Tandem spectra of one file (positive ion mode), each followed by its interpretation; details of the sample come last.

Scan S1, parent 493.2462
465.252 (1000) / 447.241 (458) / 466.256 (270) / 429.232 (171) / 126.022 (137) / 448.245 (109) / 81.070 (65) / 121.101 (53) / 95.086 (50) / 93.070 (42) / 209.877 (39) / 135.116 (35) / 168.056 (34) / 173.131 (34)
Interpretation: Losses from the precursor: CO to 465.252, CH2O2 to 447.241, CH2O2 + H2O to 429.232. Small ions: 121.101 C9H13+, 95.086 C7H11+, 81.070 C6H9+. Elutes at 4.0 min.

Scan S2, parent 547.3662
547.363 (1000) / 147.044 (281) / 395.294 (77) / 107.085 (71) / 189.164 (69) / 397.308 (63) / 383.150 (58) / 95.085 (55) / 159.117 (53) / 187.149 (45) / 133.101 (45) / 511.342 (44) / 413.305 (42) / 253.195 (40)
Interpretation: Best ion formula, uncertain: C32H51O7+. A better scan would help confirm this. Estimated probability 0.51. Elutes at 4.0 min.
Assigned peaks: 547.363 C32H51O7+ (precursor); 511.342 C32H47O5+; 413.305 C27H41O3+; 397.308 C27H41O2+; 395.294 C27H39O2+; 253.195 C19H25+; 189.164 C14H21+; 187.149 C14H19+; 159.117 C12H15+; 147.044 C9H7O2+; 133.101 C10H13+; 107.085 C8H11+; 95.085 C7H11+

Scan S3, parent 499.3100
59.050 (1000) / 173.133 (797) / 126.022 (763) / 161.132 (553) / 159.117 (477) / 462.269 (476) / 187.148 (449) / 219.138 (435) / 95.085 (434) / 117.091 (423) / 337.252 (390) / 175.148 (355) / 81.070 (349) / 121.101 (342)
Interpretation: Small ions: 173.133 C13H17+, 161.132 C12H17+, 159.117 C12H15+, 121.101 C9H13+, 95.085 C7H11+, 81.070 C6H9+, 59.050 C3H7O+. Elutes at 4.1 min.

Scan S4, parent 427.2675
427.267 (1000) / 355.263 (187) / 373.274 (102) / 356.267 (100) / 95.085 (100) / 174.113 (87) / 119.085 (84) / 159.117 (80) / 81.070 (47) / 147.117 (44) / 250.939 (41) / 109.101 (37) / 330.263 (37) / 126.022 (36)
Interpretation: Small ions: 159.117 C12H15+, 147.117 C11H15+, 119.085 C9H11+, 109.101 C8H13+, 95.085 C7H11+, 81.070 C6H9+. Elutes at 4.0 min.

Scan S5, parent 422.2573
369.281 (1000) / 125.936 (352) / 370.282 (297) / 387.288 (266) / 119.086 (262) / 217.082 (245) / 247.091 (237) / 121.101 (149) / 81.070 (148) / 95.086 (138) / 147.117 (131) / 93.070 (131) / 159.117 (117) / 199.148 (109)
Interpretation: Small ions: 159.117 C12H15+, 147.117 C11H15+, 121.101 C9H13+, 119.086 C9H11+, 95.086 C7H11+, 93.070 C7H9+, 81.070 C6H9+. Elutes at 3.9 min.

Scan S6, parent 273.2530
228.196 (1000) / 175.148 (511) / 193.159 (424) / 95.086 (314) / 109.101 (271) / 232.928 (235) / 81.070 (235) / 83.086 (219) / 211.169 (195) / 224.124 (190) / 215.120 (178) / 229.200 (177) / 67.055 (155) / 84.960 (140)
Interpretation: Losses from the precursor: C2H7N to 228.196. Small ions: 83.086 C6H11+, 67.055 C5H7+. Elutes at 4.1 min.

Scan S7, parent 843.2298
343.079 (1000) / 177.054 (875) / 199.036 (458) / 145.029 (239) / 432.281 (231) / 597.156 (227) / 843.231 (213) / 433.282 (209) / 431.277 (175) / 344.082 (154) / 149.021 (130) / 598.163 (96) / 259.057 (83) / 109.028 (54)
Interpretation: Tentatively COc1cc(C=CC(=O)OCC2OC(COC(C)=O)(OC3OC(COC(C)=O)C(O)C(O)C3OC(C)=O)C(OC(=O)C=Cc3ccc(O)c(OC)c3)C2O)ccc1O or a related isomer (C38H44O20, [M+Na]+). Likely class: Carboxylic acids and derivatives. Estimated probability 0.52. Elutes at 3.9 min.
Assigned peaks: 843.231 C38H44NaO20+ (precursor); 597.156 C28H30NaO13+; 259.057 C12H12NaO5+; 199.036 C10H8NaO3+; 177.054 C10H9O3+; 149.021 C6H6NaO3+; 145.029 C9H5O2+; 109.028 C6H5O2+
Structure candidates for C38H44O20 [M+Na]+, most likely first: COc1cc(C=CC(=O)OCC2OC(COC(C)=O)(OC3OC(COC(C)=O)C(O)C(O)C3OC(C)=O)C(OC(=O)C=Cc3ccc(O)c(OC)c3)C2O)ccc1O (8%); Smiglaside C (Not validated), COc1cc(C=CC(=O)OCC2OC(CO)(OC3OC(COC(C)=O)C(OC(C)=O)C(O)C3OC(C)=O)C(OC(=O)C=Cc3ccc(O)c(OC)c3)C2O)ccc1O (4%); something else (88%)

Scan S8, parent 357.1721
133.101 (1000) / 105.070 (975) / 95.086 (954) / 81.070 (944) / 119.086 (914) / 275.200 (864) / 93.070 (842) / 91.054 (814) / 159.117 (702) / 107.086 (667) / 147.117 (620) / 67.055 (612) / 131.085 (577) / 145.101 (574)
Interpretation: Candidate ion formulas, none certain: C18H29O5S+, score 0.51; C21H26ClN2O+, score 0.16. If C18H29O5S+: assigned ions: 275.200 C18H27O2+, 159.117 C12H15+, 147.117 C11H15+, 145.101 C11H13+, 133.101 C10H13+, 131.085 C10H11+, 119.086 C9H11+, 107.086 C8H11+, 105.070 C8H9+, 95.086 C7H11+, 93.070 C7H9+, 91.054 C7H7+, 81.070 C6H9+, 67.055 C5H7+. Elutes at 3.8 min.

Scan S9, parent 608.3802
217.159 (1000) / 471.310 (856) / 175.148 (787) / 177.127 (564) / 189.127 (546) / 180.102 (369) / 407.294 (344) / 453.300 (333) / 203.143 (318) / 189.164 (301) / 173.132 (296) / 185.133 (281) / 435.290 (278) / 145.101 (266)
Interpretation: Small ions: 173.132 C13H17+, 145.101 C11H13+. Elutes at 3.7 min.

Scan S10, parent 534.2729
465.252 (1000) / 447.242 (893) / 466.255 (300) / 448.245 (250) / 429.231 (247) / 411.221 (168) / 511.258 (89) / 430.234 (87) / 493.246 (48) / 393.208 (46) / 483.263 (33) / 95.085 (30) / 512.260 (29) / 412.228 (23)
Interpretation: Candidate ion formulas, none certain: C25H44NO9S+, score 0.26. Elutes at 3.9 min.

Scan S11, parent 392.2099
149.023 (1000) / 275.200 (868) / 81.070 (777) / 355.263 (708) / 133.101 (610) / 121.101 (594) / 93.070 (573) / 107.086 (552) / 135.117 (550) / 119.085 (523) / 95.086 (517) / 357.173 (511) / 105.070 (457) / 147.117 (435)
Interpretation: Ion C18H34NO6S+, likely [M+NH4]+ of C18H30O6S; structure open. Estimated probability 0.72. Elutes at 3.7 min.
Assigned peaks: 357.173 C18H29O5S+; 149.023 C8H5O3+; 147.117 C11H15+; 135.117 C10H15+; 133.101 C10H13+; 121.101 C9H13+; 119.085 C9H11+; 107.086 C8H11+; 105.070 C8H9+; 95.086 C7H11+; 93.070 C7H9+; 81.070 C6H9+

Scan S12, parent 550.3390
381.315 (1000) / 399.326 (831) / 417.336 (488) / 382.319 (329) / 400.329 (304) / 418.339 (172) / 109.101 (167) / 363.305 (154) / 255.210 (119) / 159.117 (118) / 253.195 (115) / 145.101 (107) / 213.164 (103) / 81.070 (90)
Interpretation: Ion C27H52NO8S+, likely [M+NH4]+ of C27H48O8S; structure open. Elutes at 3.8 min.

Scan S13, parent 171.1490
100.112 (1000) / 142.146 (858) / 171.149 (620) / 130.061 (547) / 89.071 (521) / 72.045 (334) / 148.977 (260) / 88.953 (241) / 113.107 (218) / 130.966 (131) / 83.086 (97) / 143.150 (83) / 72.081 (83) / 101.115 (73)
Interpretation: Ion C9H19N2O+, likely [M+H]+ of C9H18N2O; structure open. Estimated probability 0.80. Elutes at 4.0 min.
Assigned peaks: 171.149 C9H19N2O+ (precursor); 113.107 C6H13N2+; 100.112 C6H14N+; 89.071 C3H9N2O+; 83.086 C6H11+; 72.081 C4H10N+; 72.045 C3H6NO+
Structure candidates for C9H18N2O [M+H]+, most likely first: 2-amino-N-cyclohexylpropanamide, CC(N)C(=O)NC1CCCCC1 (25%); 1-Cyclohexyl-3-ethylurea, CCNC(=O)NC1CCCCC1 (12%); something else (63%)

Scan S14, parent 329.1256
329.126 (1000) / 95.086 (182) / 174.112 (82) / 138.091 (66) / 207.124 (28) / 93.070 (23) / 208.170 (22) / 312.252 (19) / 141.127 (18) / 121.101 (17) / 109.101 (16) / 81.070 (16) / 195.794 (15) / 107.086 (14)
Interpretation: Best ion formula, uncertain: C19H18N2NaO2+. Estimated probability 0.55. Elutes at 3.8 min.
Assigned peaks: 329.126 C19H18N2NaO2+ (precursor); 138.091 C8H12NO+; 121.101 C9H13+; 109.101 C8H13+; 107.086 C8H11+; 95.086 C7H11+; 93.070 C7H9+; 81.070 C6H9+
Structure candidates for C19H18N2O2 [M+Na]+, most likely first: COc1nc(Cc2ccccc2)c(=O)[nH]c1Cc1ccccc1 (41%); something else (59%)

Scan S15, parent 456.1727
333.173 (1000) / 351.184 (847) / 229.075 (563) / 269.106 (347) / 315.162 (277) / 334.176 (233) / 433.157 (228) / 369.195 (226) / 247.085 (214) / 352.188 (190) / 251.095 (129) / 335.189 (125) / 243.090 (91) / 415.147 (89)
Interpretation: Unknown. Elutes at 3.9 min.

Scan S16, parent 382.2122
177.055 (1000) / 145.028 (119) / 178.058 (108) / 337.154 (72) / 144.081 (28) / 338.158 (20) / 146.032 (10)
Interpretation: Ion C22H28N3O3+, likely [M+NH4]+ of C22H24N2O3; structure open. Estimated probability 0.72. Elutes at 3.8 min.
Assigned peaks: 337.154 C20H21N2O3+; 177.055 C10H9O3+; 145.028 C9H5O2+
Structure candidates for C22H24N2O3 [M+NH4]+, most likely first: COc1cc(C=CC(=O)NCCCCc2c[nH]c3ccccc23)ccc1O (in silico) (7%); CCOc1ccc(C=CC(=O)NCCc2c[nH]c3ccccc23)cc1OC (5%); something else (88%)

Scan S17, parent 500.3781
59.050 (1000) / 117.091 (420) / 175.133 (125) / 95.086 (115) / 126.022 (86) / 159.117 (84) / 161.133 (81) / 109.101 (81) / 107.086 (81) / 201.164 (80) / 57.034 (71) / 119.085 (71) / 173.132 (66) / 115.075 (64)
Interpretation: Likely PPG (8), CC(O)COC(C)COC(C)COC(C)COC(C)COC(C)COC(C)COC(C)CO (C24H50O9, [M+NH4]+). Estimated probability 0.82. Elutes at 4.0 min.
Assigned peaks: 201.164 C15H21+; 175.133 C9H19O3+; 173.132 C13H17+; 161.133 C12H17+; 159.117 C12H15+; 119.085 C9H11+; 117.091 C6H13O2+; 115.075 C6H11O2+; 109.101 C8H13+; 107.086 C8H11+; 95.086 C7H11+; 59.050 C3H7O+; 57.034 C3H5O+
Structure candidates for C24H50O9 [M+NH4]+, most likely first: PPG (8), CC(O)COC(C)COC(C)COC(C)COC(C)COC(C)COC(C)COC(C)CO (82%); something else (18%)

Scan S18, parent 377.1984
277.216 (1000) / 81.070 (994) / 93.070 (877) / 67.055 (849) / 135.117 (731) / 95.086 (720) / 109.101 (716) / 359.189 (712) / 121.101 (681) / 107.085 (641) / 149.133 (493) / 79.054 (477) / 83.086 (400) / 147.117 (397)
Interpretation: Ion C18H33O6S+, likely [M+H]+ of C18H32O6S; structure open. This ion alone may not settle the call. Estimated probability 0.87. Elutes at 3.9 min.
Assigned peaks: 359.189 C18H31O5S+; 277.216 C18H29O2+; 149.133 C11H17+; 147.117 C11H15+; 135.117 C10H15+; 121.101 C9H13+; 109.101 C8H13+; 107.085 C8H11+; 95.086 C7H11+; 93.070 C7H9+; 83.086 C6H11+; 81.070 C6H9+; 79.054 C6H7+; 67.055 C5H7+

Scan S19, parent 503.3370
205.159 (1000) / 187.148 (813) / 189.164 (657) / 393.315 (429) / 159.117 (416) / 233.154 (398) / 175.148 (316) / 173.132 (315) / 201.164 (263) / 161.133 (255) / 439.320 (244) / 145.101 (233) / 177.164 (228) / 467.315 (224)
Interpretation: Ion C30H47O6+, likely [M+H]+ of C30H46O6; structure open. A better scan would help confirm this. Estimated probability 0.71. Elutes at 4.1 min.
Assigned peaks: 467.315 C30H43O4+; 439.320 C29H43O3+; 393.315 C28H41O+; 233.154 C15H21O2+; 205.159 C14H21O+; 201.164 C15H21+; 189.164 C14H21+; 187.148 C14H19+; 177.164 C13H21+; 175.148 C13H19+; 173.132 C13H17+; 161.133 C12H17+; 159.117 C12H15+; 145.101 C11H13+
Structure candidates for C30H46O6 [M+H]+, most likely first: Medicagenic acid, CC1(C)CCC2(C(=O)O)CCC3(C)C(=CCC4C5(C)CC(O)C(O)C(C)(C(=O)O)C5CCC43C)C2C1 (7%); ilexgeninA, CC1CCC2(C(=O)O)CCC3(C)C(=CCC4C5(C)CCC(O)C(C)(C(=O)O)C5CCC43C)C2C1(C)O (3%); 16-Hydroxygypsogenic acid, CC1(C)CCC2(C(=O)O)C(O)CC3(C)C(=CCC4C5(C)CCC(O)C(C)(C(=O)O)C5CCC43C)C2C1 (3%); something else (87%)

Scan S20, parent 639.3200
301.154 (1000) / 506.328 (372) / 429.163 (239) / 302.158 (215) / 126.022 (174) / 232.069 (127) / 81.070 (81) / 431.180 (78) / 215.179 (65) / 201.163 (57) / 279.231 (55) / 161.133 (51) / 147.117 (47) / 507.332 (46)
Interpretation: Small ions: 161.133 C12H17+, 81.070 C6H9+. Elutes at 4.0 min.

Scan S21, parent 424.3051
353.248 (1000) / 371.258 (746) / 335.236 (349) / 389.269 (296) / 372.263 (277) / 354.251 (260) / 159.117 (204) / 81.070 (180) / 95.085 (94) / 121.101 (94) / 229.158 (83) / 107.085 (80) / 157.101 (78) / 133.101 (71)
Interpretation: [M+NH4]+ of C24H38O5; probably CC(CCC(=O)O)C1CCC2C3C(=O)C(O)C4CC(O)CCC4(C)C3CCC12C or a near isomer. Estimated probability 0.72. Elutes at 4.0 min.
Assigned peaks: 389.269 C24H37O4+; 371.258 C24H35O3+; 353.248 C24H33O2+; 335.236 C24H31O+; 229.158 C16H21O+; 159.117 C12H15+; 157.101 C12H13+; 133.101 C10H13+; 121.101 C9H13+; 107.085 C8H11+; 95.085 C7H11+; 81.070 C6H9+
Structure candidates for C24H38O5 [M+NH4]+, most likely first: CC(CCC(=O)O)C1CCC2C3C(=O)C(O)C4CC(O)CCC4(C)C3CCC12C (14%); something else (86%)

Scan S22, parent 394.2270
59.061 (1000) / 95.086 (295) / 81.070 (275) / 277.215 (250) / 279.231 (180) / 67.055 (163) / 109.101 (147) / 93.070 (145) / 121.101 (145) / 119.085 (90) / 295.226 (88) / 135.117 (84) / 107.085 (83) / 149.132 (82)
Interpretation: Ion C18H36NO6S+, likely [M+NH4]+ of C18H32O6S; structure open. Some main peaks are unassigned, so the spectrum may be mixed. Elutes at 3.8 min.

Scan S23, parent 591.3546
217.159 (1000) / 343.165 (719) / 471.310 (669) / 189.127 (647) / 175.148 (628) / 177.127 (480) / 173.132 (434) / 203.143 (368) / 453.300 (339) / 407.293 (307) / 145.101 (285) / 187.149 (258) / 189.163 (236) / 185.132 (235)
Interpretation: Small ions: 173.132 C13H17+, 145.101 C11H13+. Elutes at 3.7 min.

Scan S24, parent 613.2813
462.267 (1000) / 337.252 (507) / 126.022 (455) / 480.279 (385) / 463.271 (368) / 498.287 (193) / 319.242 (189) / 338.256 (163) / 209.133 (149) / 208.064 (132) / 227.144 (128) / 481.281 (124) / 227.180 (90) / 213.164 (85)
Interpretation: Tentatively 3-Sulfocholyltaurine, CC(CCC(=O)NCCS(=O)(=O)O)C1CCC2C3C(O)CC4CC(OS(=O)(=O)O)CCC4(C)C3CC(O)C12C or a related isomer (C26H45NO10S2, [M+NH4]+). Estimated probability 0.52. Elutes at 3.8 min.
Assigned peaks: 462.267 C22H40NO9+; 227.180 C17H23+; 227.144 C16H19O+; 213.164 C16H21+; 208.064 C7H14NO4S+; 126.022 C2H8NO3S+
Structure candidates for C26H45NO10S2 [M+NH4]+, most likely first: 3-Sulfocholyltaurine, CC(CCC(=O)NCCS(=O)(=O)O)C1CCC2C3C(O)CC4CC(OS(=O)(=O)O)CCC4(C)C3CC(O)C12C (28%); CC(CCC(=O)NCCS(=O)(=O)O)C1CCC2C3C(OS(=O)(=O)O)CC4CC(O)CCC4(C)C3CC(O)C12C (14%); CC(CCC(=O)NCCS(=O)(=O)O)C1CCC2C3C(O)CC4CC(O)CCC4(C)C3CC(OS(=O)(=O)O)C12C (in silico) (3%); something else (55%)

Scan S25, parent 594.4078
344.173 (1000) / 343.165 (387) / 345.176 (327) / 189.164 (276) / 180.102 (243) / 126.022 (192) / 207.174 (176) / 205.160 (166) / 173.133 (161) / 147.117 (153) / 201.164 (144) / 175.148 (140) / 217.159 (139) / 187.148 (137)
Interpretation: Small ions: 173.133 C13H17+, 147.117 C11H15+. Elutes at 3.7 min.

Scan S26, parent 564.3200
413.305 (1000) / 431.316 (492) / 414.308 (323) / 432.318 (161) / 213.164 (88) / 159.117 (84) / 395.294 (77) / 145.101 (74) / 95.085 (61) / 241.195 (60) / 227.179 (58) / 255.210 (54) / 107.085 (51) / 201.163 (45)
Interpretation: Ion C27H50NO9S+, likely [M+NH4]+ of C27H46O9S; structure open. Elutes at 3.8 min.

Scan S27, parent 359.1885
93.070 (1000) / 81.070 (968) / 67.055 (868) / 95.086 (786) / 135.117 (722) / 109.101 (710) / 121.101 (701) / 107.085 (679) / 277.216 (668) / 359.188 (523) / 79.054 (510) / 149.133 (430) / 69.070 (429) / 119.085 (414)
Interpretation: Small ions: 149.133 C11H17+, 135.117 C10H15+, 121.101 C9H13+, 119.085 C9H11+, 109.101 C8H13+, 107.085 C8H11+, 95.086 C7H11+, 93.070 C7H9+, 81.070 C6H9+, 79.054 C6H7+, 69.070 C5H9+, 67.055 C5H7+. Candidate ion formulas, none certain: C18H31O5S+, score 0.26. Elutes at 3.9 min.

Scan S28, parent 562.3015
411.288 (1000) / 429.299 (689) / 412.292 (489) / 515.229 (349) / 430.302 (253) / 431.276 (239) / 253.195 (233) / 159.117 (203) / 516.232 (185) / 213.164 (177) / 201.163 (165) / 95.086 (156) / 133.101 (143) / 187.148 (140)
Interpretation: Best ion formula, uncertain: C27H48NO9S+. A better scan would help confirm this. Estimated probability 0.65. Elutes at 4.0 min.
Assigned peaks: 253.195 C19H25+; 213.164 C16H21+; 201.163 C15H21+; 187.148 C14H19+; 159.117 C12H15+; 133.101 C10H13+; 95.086 C7H11+

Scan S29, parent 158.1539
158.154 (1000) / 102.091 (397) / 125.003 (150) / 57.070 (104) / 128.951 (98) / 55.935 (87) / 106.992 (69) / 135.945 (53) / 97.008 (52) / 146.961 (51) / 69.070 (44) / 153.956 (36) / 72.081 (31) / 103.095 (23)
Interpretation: Ion C9H20NO+, likely [M+H]+ of C9H19NO; structure open. Elutes at 4.0 min.

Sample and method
Source: Mus musculus
MS platform: Q Exactive
Preparation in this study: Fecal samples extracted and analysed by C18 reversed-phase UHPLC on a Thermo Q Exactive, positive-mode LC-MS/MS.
This injection: method: C18 RP UHPLC, Q Exactive, positive mode; medium: high-fat diet; time: before sleep disruption; strain: C57BL/6N; treatment: sleep disruption; material: feces; latitude and longitude as deposited: 42.06 N, 87.67 W
Study: ONR MouseStudy
